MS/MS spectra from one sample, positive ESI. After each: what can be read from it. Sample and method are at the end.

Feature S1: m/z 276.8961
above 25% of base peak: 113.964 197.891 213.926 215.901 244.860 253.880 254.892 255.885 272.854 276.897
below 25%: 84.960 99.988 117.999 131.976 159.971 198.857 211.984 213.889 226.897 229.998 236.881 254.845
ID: Reads as inorganic or metal-containing ion. Eluted at 7.9 min.

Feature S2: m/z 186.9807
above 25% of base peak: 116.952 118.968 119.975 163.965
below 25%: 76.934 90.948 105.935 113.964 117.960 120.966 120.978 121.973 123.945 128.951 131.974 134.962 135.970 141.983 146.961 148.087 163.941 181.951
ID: Reads as inorganic or metal-containing ion. Eluted at 7.9 min.

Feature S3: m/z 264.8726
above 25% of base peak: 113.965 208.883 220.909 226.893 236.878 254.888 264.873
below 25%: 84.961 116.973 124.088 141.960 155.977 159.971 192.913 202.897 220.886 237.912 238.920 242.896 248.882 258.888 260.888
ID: Reads as inorganic or metal-containing ion. Eluted at 7.9 min.

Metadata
Species: Homo sapiens
Mass spectrometer: Q Exactive
Preparation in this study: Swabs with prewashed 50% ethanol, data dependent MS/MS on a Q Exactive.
Sample: material: skin or object surface swab; extract: 50% ethanol swab
Dataset: MS Group 4 Person 4.1 through 4.4
MassIVE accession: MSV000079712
